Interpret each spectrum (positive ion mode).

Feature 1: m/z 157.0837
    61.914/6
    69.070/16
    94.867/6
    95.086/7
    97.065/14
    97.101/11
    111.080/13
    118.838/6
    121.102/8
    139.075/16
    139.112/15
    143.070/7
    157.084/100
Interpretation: Ion formula probably C6H14NaO3+. The call may need more than this one scan. Eluted at 26.4 min.

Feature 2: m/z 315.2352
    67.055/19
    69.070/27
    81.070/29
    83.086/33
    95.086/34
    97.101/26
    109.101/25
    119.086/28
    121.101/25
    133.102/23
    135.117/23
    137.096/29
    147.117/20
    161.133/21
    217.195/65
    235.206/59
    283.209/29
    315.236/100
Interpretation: Losses from the precursor: CH4O to 283.209. Ranked ion formulas (unconfirmed): C18H35O2S+ 0.87. Top candidate: [M+H]+ of C18H34O2S. Under C18H35O2S+: fragment formulas: 283.209 C17H31OS+, 235.206 C16H27O+, 217.195 C16H25+, 161.133 C12H17+, 147.117 C11H15+, 137.096 C9H13O+, 135.117 C10H15+, 133.102 C10H13+, 121.101 C9H13+, 119.086 C9H11+, 109.101 C8H13+, 97.101 C7H13+, 95.086 C7H11+, 83.086 C6H11+, 81.070 C6H9+, 69.070 C5H9+, 67.055 C5H7+. Eluted at 26.1 min.

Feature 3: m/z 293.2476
    67.054/51 [C5H7+]
    81.070/100 [C6H9+]
    93.070/14 [C7H9+]
    95.086/100 [C7H11+ (loss of C12H22O2)]
    101.060/15 [C5H9O2+ (loss of C14H24)]
    109.101/61 [C8H13+ (loss of C11H20O2)]
    121.101/16 [C9H13+ (loss of C10H20O2)]
    123.117/44 [C9H15+ (loss of C10H18O2)]
    131.085/13 [C10H11+ (loss of C9H22O2)]
    135.117/23 [C10H15+ (loss of C9H18O2)]
    137.133/21 [C10H17+ (loss of C9H16O2)]
    149.133/15 [C11H17+ (loss of C8H16O2)]
    151.148/17 [C11H19+ (loss of C8H14O2)]
    159.117/17 [C12H15+ (loss of C7H18O2)]
    173.133/19
    243.211/28 [C18H27+ (loss of CH6O2)]
    261.222/28 [C18H29O+ (loss of CH4O)]
    293.248/82 [precursor]
Interpretation: Tentatively the lipid FA 18:3 methyl ester (C19H32O2, [M+H]+). Confidence 0.83. Eluted at 26.2 min.

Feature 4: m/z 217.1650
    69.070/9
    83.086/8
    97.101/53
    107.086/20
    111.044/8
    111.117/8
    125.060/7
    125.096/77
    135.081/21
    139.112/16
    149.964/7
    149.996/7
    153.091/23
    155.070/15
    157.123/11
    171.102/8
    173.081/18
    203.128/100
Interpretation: Unassigned. Eluted at 26.1 min.

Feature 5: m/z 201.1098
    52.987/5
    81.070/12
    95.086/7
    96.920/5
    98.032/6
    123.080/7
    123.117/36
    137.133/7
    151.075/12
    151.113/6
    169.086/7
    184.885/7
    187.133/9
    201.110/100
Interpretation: Ion formula probably C8H18NaO4+. The call may need more than this one scan. Eluted at 26.3 min.

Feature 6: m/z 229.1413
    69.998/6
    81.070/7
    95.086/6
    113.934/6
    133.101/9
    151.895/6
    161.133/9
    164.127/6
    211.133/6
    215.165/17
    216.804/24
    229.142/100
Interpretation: No confident match or formula. Eluted at 26.2 min.

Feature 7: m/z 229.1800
    62.075/42
    97.042/42
    105.070/44 [C8H9+ (loss of C5H16O3)]
    109.101/62 [C8H13+ (loss of C5H12O3)]
    133.102/62 [C10H13+ (loss of C3H12O3)]
    137.096/51
    150.010/51
    151.148/79 [C11H19+ (loss of C2H6O3)]
    199.212/40
    200.200/53
    215.165/100 [C12H23O3+ (loss of CH2)]
Interpretation: Ion formula probably C13H25O3+. Confidence 0.83. Eluted at 26.6 min.
Possible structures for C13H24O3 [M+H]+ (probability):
  2-(4-butyl-2,2-dimethyloxan-4-yl)acetic acid, CCCCC1(CC(=O)O)CCOC(C)(C)C1, p=0.06
  3-(2,2-dimethyloxan-4-yl)-4-methylpentanoic acid, CC(C)C(CC(=O)O)C1CCOC(C)(C)C1, p=0.06
  CC(=O)OCC1C(C)CCC(C(C)C)C1O (in silico), p=0.04
  none of these, p=0.84

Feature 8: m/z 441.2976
    57.034/5 [C3H5O+]
    67.054/7 [C5H7+]
    69.070/11 [C5H9+]
    81.070/10 [C6H9+]
    83.086/15 [C6H11+]
    95.086/17 [C7H11+]
    97.101/6 [C7H13+]
    109.101/10 [C8H13+]
    111.117/5 [C8H15+]
    117.055/8 [C5H9O3+]
    121.101/7 [C9H13+]
    135.117/7 [C10H15+]
    149.132/5 [C11H17+]
    159.065/100 [C7H11O4+]
    247.242/8 [C18H31+ (loss of C8H11NaO4)]
    265.254/27 [C18H33O+ (loss of C8H9NaO3)]
    381.300/57 [C23H41O4+ (loss of C3HNa)]
    441.299/19 [precursor]
Interpretation: Tentatively Diisononyl phthalate, CC(C)CCCCCCOC(=O)c1ccccc1C(=O)OCCCCCCC(C)C or a related isomer (C26H42O4, [M+Na]+). Likely class: Benzene and substituted derivatives. This ion alone may not settle the call. Confidence 0.52. Eluted at 26.2 min.

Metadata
Source given for the study: environmental samples
Study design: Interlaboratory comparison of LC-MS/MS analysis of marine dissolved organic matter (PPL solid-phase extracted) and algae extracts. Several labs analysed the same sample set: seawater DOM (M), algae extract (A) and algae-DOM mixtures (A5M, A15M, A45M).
This injection: extract: PPL solid-phase extraction; method: laboratory 24; material: algae extract 45% in marine DOM
Project: DOM LC-MS/MS Interlab Comparison 2020 COMPILED Dataset
Accession: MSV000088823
